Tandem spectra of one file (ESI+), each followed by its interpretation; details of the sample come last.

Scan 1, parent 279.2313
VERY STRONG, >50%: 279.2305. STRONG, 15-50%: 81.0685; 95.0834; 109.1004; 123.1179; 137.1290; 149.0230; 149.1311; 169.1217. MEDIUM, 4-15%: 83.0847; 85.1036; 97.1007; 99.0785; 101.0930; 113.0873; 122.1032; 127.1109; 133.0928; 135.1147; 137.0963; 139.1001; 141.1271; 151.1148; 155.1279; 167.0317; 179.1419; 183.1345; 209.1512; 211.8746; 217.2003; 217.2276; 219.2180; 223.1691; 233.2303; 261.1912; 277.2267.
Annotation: Ion formula C18H31O2+; adduct and structure open. RT = 6.2 min

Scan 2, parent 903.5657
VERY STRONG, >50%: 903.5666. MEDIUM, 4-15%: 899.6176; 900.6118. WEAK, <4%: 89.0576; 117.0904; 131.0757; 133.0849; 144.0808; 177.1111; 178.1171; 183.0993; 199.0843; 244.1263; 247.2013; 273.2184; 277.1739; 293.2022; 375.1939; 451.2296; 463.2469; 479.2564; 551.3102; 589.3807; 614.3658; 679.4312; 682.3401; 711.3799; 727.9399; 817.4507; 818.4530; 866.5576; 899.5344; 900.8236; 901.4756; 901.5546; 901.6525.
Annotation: Tentative composition C45H84NaO16+. This ion alone may not settle the call. RT = 6.3 min

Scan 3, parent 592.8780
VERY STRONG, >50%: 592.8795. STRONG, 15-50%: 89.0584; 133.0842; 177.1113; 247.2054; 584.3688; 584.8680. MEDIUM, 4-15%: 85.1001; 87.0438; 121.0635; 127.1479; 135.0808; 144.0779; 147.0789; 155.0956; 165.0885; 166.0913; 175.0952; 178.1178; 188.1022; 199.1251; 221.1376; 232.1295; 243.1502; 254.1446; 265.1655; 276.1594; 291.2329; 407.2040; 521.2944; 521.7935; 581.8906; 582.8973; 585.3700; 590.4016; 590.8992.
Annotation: By mass alone: 135.0808 C9H11O+, 127.1479 C9H19+, 87.0438 C4H7O2+. RT = 6.2 min

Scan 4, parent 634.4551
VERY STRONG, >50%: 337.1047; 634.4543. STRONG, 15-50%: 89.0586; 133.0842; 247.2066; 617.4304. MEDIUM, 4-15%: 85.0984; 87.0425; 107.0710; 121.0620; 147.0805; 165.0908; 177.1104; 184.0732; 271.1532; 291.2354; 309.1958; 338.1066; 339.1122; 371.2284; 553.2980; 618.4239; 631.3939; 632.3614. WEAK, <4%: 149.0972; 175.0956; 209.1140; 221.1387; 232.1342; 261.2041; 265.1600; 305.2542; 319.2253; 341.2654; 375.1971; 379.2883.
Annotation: Tentative composition C33H64NO10+. A better scan would help confirm this. RT = 6.3 min

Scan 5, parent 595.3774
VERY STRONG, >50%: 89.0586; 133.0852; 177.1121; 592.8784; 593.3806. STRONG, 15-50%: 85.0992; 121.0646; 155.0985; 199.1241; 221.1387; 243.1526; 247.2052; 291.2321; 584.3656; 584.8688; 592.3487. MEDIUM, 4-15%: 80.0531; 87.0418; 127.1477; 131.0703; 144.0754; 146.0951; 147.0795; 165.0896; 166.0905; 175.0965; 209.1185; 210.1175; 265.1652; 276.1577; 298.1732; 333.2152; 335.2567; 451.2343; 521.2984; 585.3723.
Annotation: Tentative composition C31H56NaO9+. A better scan would help confirm this. RT = 6.2 min

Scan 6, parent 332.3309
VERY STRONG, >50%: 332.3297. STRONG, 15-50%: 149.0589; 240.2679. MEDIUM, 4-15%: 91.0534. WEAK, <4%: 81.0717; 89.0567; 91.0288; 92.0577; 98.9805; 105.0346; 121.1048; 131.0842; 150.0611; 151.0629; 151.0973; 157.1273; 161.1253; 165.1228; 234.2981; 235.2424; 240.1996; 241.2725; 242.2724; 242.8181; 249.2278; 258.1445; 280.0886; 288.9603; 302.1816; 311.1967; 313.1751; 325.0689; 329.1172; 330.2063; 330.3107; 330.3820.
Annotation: Ion formula C23H42N+; adduct and structure open. Class: Benzene and substituted derivatives. A better scan would help confirm this. Estimated probability 0.98. RT = 6.3 min.
Peak assignments: 91.0534: C7H7+ | 240.2679: C16H34N+ (loss of C7H8) | 332.3297: C23H42N+ precursor

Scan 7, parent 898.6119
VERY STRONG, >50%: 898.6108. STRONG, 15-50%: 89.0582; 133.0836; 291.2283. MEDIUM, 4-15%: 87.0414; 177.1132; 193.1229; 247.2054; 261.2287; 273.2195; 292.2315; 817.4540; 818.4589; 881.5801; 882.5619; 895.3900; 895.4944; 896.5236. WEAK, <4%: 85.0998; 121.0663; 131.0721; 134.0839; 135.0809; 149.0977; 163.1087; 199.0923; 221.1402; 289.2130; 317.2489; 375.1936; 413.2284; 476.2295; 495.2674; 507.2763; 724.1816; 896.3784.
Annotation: Tentative composition C45H88NO16+. A better scan would help confirm this. RT = 6.3 min

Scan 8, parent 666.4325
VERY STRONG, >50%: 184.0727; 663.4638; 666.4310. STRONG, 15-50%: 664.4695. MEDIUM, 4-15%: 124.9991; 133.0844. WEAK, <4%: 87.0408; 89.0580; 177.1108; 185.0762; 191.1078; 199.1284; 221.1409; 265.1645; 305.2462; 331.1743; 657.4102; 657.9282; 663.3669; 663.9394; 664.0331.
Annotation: Ion formula C33H65NO10P+; adduct and structure open. A better scan would help confirm this. RT = 6.3 min

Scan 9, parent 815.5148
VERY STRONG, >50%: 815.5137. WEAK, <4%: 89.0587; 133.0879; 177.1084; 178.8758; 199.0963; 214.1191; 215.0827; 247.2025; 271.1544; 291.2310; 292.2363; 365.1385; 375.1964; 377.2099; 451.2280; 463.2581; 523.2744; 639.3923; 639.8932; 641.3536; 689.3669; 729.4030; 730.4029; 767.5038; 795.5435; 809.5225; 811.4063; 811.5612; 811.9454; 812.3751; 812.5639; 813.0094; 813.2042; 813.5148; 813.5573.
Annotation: Tentative composition C41H76NaO14+. This ion alone may not settle the call. RT = 6.3 min

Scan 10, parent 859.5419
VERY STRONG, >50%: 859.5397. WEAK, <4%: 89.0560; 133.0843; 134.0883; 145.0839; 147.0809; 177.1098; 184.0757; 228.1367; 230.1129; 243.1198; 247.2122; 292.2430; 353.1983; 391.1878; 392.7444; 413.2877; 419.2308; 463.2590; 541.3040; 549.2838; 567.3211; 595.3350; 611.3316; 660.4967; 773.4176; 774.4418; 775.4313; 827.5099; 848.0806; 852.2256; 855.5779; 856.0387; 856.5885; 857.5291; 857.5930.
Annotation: Tentative composition C43H80NaO15+. A better scan would help confirm this. RT = 6.3 min

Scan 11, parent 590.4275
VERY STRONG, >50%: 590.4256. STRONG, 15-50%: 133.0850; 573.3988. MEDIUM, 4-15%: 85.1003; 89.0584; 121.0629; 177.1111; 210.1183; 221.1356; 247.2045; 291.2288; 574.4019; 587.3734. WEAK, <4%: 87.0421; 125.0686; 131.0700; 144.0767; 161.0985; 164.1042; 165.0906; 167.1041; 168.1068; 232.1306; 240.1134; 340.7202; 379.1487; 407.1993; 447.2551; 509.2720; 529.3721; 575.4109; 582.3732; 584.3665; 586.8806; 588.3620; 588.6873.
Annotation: [M+NH4]+ of C31H56O9; best candidate, uncertain: CCCCCCCCCc1ccc(OCCOCCOCCOCCOCCOCCOCCOCCO)cc1. A better scan would help confirm this. Estimated probability 0.62. RT = 6.3 min.
Peak assignments: 85.1003: C6H13+ | 131.0700: C6H11O3+ | 165.0906: C10H13O2+ | 247.2045: C17H27O+ | 529.3721: C29H53O8+ (loss of C2H7NO) | 573.3988: C31H57O9+ (loss of NH3) | 590.4256: C31H60NO9+ precursor
Possible structures for C31H56O9 [M+NH4]+ (probability): 0.62 CCCCCCCCCc1ccc(OCCOCCOCCOCCOCCOCCOCCOCCO)cc1 | 0.38 something else

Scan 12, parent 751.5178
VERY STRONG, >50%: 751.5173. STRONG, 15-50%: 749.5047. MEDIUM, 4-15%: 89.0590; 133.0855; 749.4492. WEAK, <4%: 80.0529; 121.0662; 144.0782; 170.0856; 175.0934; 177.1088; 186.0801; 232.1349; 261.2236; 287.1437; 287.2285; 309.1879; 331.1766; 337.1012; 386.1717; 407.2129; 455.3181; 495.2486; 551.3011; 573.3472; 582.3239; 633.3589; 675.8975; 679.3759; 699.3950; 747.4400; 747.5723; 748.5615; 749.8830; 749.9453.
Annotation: Tentative composition C37H76NaO13+. This ion alone may not settle the call. RT = 6.3 min

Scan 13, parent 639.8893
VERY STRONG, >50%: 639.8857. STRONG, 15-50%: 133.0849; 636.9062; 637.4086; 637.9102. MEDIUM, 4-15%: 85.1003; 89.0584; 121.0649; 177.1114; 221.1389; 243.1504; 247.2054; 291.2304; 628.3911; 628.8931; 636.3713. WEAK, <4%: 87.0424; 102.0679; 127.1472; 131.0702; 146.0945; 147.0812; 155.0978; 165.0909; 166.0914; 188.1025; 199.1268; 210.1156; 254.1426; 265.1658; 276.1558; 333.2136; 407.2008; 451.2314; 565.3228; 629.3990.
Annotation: By mass alone: 131.0702 C6H11O3+, 121.0649 C8H9O+, 85.1003 C6H13+. RT = 6.2 min

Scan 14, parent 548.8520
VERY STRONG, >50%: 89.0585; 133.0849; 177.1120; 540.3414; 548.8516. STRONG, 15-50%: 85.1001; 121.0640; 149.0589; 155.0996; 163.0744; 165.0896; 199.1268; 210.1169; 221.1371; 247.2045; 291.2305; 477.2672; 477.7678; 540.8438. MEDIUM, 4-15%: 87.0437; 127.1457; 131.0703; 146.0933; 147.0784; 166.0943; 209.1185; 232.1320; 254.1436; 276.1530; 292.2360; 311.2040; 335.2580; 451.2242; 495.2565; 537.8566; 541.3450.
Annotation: By mass alone: 131.0703 C6H11O3+, 87.0437 C4H7O2+. RT = 6.2 min

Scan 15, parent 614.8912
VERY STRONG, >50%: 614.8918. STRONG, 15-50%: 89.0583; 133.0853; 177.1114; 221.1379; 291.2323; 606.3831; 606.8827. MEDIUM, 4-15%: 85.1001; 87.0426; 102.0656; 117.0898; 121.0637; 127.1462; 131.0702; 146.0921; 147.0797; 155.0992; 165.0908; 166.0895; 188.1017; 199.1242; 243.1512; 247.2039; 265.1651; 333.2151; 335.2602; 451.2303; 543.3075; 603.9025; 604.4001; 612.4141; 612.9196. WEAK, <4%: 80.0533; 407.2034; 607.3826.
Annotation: By mass alone: 146.0921 C5H12N3O2+, 102.0656 C3H8N3O+, 85.1001 C6H13+. RT = 6.2 min

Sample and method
Organism: Homo sapiens
Acquired on: maXis
Material: feces
Title: Danone fermentation study
